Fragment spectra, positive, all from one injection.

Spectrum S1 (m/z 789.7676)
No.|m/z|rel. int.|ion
1|95.0850|0.95|C7H11+
2|97.1007|1.00|C7H13+
3|109.1007|0.81|C8H13+
4|111.1164|0.45|C8H15+
5|123.1164|0.56|C9H15+
6|125.1319|0.14|C9H17+
7|137.1328|0.18|C10H17+
8|151.1479|0.18|C11H19+
9|396.3870|0.13|
10|665.5714|0.14|
Annotation?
Ion formula probably C52H101O4+. Another ion of the same compound would help confirm this. Estimated probability 0.63. Eluted at 1760 s.

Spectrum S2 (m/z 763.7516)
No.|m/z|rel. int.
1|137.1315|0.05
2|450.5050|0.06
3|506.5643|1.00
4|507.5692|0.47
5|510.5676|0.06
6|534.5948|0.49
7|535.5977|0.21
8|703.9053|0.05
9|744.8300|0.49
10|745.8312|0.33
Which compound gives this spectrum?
Ion formula probably C50H99O4+. This scan alone may not settle the call. Eluted at 1762 s.

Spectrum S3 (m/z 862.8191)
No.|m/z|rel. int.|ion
1|97.1006|0.12|C7H13+
2|156.0990|0.07|
3|430.4398|1.00|C30H56N+
4|444.4557|0.65|C31H58N+
5|458.4716|0.22|C32H60N+
6|515.3926|0.07|
7|538.5906|0.41|C36H76NO+
8|587.8336|0.07|
9|594.6542|0.71|C40H84NO+
10|844.8661|0.31|
What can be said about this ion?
Ion formula probably C55H108NO5+. Estimated probability 0.80. Eluted at 1762 s.

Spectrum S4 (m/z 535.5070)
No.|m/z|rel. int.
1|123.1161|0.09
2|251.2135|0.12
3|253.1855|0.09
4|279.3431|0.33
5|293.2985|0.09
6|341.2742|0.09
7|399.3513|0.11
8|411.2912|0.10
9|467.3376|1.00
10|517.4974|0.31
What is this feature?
Precursor loses H2O to 517.4974. Fragments with one fitting formula: 123.1161 C9H15+. Eluted at 1764 s.

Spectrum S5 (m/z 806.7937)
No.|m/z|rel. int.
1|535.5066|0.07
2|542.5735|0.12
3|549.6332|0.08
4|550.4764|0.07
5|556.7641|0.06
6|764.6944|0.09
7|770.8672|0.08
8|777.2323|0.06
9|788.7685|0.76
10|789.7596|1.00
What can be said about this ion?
Ion formula probably C52H104NO4+. This scan alone may not settle the call. Eluted at 1758 s.

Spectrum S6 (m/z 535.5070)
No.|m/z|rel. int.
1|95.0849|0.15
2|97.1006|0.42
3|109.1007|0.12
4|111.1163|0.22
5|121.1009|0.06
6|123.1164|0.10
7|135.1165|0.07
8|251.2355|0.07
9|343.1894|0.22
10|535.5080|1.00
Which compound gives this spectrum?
Fragments with one fitting formula: 135.1165 C10H15+, 123.1164 C9H15+, 121.1009 C9H13+, 111.1163 C8H15+, 109.1007 C8H13+, 97.1006 C7H13+, 95.0849 C7H11+. Eluted at 1764 s.

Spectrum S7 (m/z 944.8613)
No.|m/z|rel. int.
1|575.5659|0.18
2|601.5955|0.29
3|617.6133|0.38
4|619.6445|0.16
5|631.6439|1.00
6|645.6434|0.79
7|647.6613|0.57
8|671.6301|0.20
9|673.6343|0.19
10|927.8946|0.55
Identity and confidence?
Ion formula probably C60H114NO6+. Eluted at 1760 s.

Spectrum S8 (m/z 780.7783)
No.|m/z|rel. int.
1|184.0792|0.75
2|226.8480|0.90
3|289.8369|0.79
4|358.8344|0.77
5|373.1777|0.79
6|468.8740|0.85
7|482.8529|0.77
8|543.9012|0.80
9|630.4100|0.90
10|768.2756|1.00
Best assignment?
Ion formula probably C50H102NO4+. This scan alone may not settle the call. Eluted at 1759 s.

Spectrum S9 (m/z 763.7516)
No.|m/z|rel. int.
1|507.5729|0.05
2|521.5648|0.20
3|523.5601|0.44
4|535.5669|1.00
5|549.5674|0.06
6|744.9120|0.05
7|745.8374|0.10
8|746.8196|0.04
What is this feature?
Ion formula probably C50H99O4+. This scan alone may not settle the call. Eluted at 1762 s.

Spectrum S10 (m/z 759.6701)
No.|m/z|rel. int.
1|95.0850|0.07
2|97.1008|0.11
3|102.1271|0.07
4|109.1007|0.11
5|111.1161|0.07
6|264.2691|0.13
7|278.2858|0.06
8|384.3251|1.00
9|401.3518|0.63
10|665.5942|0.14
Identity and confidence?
Fragments with one fitting formula: 111.1161 C8H15+, 109.1007 C8H13+, 102.1271 C6H16N+, 97.1008 C7H13+, 95.0850 C7H11+. Eluted at 1766 s.

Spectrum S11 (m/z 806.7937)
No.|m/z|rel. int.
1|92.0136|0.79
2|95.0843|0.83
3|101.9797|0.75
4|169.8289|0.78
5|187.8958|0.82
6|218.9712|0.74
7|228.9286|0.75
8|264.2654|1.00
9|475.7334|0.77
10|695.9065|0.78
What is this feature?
Ion formula probably C52H104NO4+. This scan alone may not settle the call. Eluted at 1758 s.

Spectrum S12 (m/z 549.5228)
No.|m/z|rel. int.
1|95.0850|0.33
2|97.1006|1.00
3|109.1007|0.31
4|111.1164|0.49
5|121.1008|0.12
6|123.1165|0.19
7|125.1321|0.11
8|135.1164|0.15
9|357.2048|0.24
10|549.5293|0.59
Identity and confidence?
Tentative formulas, best first: C36H69O3+ (82% of fragment height). Assuming C36H69O3+: assigned ions: 135.1164 C10H15+, 125.1321 C9H17+, 123.1165 C9H15+, 121.1008 C9H13+, 111.1164 C8H15+, 109.1007 C8H13+, 97.1006 C7H13+, 95.0850 C7H11+. Eluted at 1762 s.

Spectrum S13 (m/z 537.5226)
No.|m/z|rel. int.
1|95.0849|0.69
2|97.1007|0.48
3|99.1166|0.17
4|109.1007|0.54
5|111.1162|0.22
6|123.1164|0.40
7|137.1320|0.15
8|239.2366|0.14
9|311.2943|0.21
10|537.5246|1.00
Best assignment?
Tentative formulas, best first: C35H69O3+ (70% of fragment height). The first would be C35H68O3 as [M+H]+. Assuming C35H69O3+: fragment formulas: 311.2943 C20H39O2+, 239.2366 C16H31O+, 137.1320 C10H17+, 123.1164 C9H15+, 111.1162 C8H15+, 109.1007 C8H13+, 99.1166 C7H15+, 97.1007 C7H13+, 95.0849 C7H11+. Eluted at 1764 s.

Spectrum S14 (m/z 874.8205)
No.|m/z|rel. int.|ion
1|95.0849|0.45|C7H11+
2|109.1009|0.38|C8H13+
3|123.1170|0.28|C9H15+
4|149.1315|0.29|C11H17+
5|165.0899|0.59|C10H13O2+
6|296.3274|0.18|
7|304.2949|0.19|
8|575.4991|1.00|C37H67O4+
9|577.5151|0.94|C37H69O4+
10|601.5188|0.36|
Identity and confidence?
Ion formula probably C56H108NO5+. Eluted at 1758 s.

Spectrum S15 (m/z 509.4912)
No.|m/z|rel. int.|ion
1|95.0850|0.22|C7H11+
2|97.1007|0.13|C7H13+
3|109.1007|0.14|C8H13+
4|111.1162|0.11|C8H15+
5|123.1165|0.11|C9H15+
6|137.1325|0.07|C10H17+
7|207.2092|0.05|C15H27+
8|225.2204|0.08|C15H29O+
9|283.2624|0.17|C18H35O2+
10|509.4919|1.00|C33H65O3+ (precursor)
What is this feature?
Ion formula probably C33H65O3+. Possibly formed in the source. Estimated probability 0.66. Eluted at 1760 s.

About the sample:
Source given for the study: soil microbial community
MS platform: LTQ Orbitrap Velos Pro
This injection: treatment: rewetting with water to 19% gravimetric water; method: LC-MS/MS positive mode, reversed-phase lipidomics; time: 20 min after wet-up; material: arid grassland soil
Data set: Influence of drought and wet-up on the soil lipidome (PNNL Soils SFA)
